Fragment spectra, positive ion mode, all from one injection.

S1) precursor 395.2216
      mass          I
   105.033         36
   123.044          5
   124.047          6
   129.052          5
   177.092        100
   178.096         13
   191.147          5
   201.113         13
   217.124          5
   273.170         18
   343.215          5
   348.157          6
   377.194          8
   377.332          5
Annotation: Tentative composition C25H31O4+. A better scan would help confirm this. Estimated probability 0.73. RT 315 s.
Peak assignments: 105.033 C7H5O+; 123.044 C7H7O2+; 129.052 C6H9O3+; 177.092 C11H13O2+; 201.113 C10H17O4+; 217.124 C14H17O2+

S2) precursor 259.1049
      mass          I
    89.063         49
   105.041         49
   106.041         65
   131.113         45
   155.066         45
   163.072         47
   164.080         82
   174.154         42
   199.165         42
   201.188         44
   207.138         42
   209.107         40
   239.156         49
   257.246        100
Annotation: Tentative composition C12H16N2NaO3+. This ion alone may not settle the call. RT 253 s.

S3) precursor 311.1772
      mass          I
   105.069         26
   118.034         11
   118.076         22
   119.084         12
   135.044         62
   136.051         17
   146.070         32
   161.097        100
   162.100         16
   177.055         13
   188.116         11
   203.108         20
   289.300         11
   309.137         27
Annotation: Tentative composition C19H23N2O2+. A better scan would help confirm this. RT 430 s.

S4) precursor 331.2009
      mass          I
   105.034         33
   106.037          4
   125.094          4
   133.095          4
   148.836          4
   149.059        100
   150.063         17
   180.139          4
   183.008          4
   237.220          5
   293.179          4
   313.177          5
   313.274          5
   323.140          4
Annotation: Tentative composition C17H28N2NaO3+. This ion alone may not settle the call. Estimated probability 0.73. RT 345 s.
Peak assignments: 105.034 C7H5O+; 133.095 C5H13N2O2+; 149.059 C9H9O2+; 180.139 C11H18NO+

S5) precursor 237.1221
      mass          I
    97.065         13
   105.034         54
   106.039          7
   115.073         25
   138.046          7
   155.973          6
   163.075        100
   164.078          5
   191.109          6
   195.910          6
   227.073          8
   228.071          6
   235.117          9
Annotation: Tentative composition C12H17N2O3+. A better scan would help confirm this. Estimated probability 0.68. RT 253 s.
Peak assignments: 97.065 C6H9O+; 105.034 C7H5O+; 115.073 C6H11O2+; 163.075 C10H11O2+

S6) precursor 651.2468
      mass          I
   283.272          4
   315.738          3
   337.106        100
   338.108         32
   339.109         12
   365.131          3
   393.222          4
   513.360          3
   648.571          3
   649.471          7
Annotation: Tentative composition C32H46Cl2NaO8+. This ion alone may not settle the call. Estimated probability 0.59. RT 572 s.

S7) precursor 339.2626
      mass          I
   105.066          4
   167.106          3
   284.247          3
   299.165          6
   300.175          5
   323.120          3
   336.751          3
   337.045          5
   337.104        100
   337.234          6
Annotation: Tentative composition C19H35N2O3+. This ion alone may not settle the call. Some main peaks are unassigned, so the spectrum may be mixed. RT 335 s.

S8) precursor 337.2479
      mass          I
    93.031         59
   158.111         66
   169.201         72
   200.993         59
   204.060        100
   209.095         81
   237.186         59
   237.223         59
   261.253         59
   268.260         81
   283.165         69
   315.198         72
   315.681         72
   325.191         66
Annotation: Tentative composition C22H34NaO+. This ion alone may not settle the call. RT 450 s.

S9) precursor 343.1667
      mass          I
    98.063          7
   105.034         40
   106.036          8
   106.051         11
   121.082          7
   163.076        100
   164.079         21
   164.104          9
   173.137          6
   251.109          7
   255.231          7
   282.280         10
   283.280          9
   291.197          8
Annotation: Tentative composition C19H23N2O4+. Estimated probability 0.57. RT 329 s.
Peak assignments: 105.034 C7H5O+; 106.051 C3H8NO3+; 163.076 C10H11O2+; 164.104 C10H14NO+

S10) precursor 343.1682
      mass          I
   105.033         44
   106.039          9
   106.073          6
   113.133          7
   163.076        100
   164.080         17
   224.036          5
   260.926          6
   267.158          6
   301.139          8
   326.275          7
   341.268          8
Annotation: Tentative composition C19H23N2O4+. A better scan would help confirm this. Estimated probability 0.63. RT 582 s.
Peak assignments: 105.033 C7H5O+; 113.133 C8H17+; 163.076 C10H11O2+; 301.139 C18H21O4+

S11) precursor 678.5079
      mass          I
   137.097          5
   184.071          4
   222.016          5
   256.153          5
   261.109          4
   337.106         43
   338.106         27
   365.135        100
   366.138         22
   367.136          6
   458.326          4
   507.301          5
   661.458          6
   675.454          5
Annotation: Tentative composition C36H73NO8P+. Estimated probability 0.88. RT 386 s.
Peak assignments: 137.097 C9H13O+; 184.071 C5H15NO4P+; 256.153 C13H22NO4+; 458.326 C21H49NO7P+; 507.301 C25H48O8P+

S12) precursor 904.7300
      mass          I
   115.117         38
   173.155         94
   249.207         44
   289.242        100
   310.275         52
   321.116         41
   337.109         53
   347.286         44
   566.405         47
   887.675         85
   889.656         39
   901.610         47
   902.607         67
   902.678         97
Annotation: Tentative composition C58H98NO6+. A better scan would help confirm this. RT 475 s.

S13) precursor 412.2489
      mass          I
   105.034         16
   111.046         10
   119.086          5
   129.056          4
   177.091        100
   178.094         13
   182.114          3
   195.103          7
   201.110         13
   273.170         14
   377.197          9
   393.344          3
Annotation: Tentative composition C25H34NO4+. Estimated probability 0.53. RT 315 s.
Peak assignments: 105.034 C7H5O+; 119.086 C9H11+; 177.091 C11H13O2+; 201.110 C10H17O4+

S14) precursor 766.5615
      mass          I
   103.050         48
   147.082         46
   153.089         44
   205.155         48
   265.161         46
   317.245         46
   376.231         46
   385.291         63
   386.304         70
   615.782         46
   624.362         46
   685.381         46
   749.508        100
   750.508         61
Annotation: Tentative composition C40H81NO10P+. RT 383 s.

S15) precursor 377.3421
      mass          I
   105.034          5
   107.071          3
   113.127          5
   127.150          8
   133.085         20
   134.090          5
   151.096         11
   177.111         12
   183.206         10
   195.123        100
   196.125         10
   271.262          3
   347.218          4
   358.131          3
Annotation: Tentative composition C23H46NaO2+. This ion alone may not settle the call. Some main peaks are unassigned, so the spectrum may be mixed. RT 408 s.

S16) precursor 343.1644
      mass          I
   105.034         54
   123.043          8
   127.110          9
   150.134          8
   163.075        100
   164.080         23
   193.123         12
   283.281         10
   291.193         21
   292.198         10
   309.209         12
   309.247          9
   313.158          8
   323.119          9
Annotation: Tentative composition C19H23N2O4+. Estimated probability 0.78. RT 331 s.
Peak assignments: 105.034 C7H5O+; 123.043 C7H7O2+; 127.110 C8H15O+; 163.075 C10H11O2+; 193.123 C12H17O2+

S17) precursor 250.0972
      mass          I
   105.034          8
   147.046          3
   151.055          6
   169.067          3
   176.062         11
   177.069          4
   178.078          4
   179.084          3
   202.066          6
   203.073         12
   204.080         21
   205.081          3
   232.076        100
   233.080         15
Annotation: Likely metal adduct ion. Estimated probability 0.75. RT 440 s.

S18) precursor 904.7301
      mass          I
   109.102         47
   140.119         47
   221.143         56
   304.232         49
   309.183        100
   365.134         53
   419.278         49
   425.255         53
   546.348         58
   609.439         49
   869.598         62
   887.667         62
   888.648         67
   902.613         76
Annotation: Tentative composition C58H98NO6+. A better scan would help confirm this. Estimated probability 0.73. RT 506 s.
Peak assignments: 109.102 C8H13+; 309.183 C21H25O2+; 419.278 C25H39O5+

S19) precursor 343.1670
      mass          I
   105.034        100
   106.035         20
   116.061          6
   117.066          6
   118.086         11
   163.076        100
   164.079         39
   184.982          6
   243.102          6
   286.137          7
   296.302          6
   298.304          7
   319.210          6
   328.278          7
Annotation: Tentative composition C19H23N2O4+. A better scan would help confirm this. Estimated probability 0.77. RT 419 s.
Peak assignments: 105.034 C7H5O+; 117.066 C4H9N2O2+; 118.086 C5H12NO2+; 163.076 C10H11O2+; 243.102 C15H15O3+

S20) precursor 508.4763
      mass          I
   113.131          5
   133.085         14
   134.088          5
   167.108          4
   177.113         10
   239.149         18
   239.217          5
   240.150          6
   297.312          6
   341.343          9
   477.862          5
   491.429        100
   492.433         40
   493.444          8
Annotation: Tentative composition C32H62NO3+. A better scan would help confirm this. RT 518 s.

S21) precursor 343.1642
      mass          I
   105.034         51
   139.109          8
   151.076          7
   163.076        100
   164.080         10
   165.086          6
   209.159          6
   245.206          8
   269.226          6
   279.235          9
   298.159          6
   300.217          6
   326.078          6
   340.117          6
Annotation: Tentative composition C19H23N2O4+. Estimated probability 0.57. RT 319 s.
Peak assignments: 105.034 C7H5O+; 151.076 C9H11O2+; 163.076 C10H11O2+; 165.086 C5H13N2O4+

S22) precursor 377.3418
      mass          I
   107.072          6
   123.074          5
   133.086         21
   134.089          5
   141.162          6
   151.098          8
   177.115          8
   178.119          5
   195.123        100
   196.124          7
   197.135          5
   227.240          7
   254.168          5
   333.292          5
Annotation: Tentative composition C23H46NaO2+. This ion alone may not settle the call. Some main peaks are unassigned, so the spectrum may be mixed. RT 410 s.

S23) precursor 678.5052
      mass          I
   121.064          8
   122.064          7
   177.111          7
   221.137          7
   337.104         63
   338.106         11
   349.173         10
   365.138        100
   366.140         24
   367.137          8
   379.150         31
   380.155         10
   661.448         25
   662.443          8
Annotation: Tentative composition C36H73NO8P+. RT 385 s.

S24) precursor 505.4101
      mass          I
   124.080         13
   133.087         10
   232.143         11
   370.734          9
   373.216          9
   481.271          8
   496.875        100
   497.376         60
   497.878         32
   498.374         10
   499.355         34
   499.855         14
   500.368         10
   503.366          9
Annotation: Tentative composition C28H57O7+. This ion alone may not settle the call. Some main peaks are unassigned, so the spectrum may be mixed. RT 502 s.

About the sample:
Source: Homo sapiens
Instrument: maXis
Material: skin swab
Data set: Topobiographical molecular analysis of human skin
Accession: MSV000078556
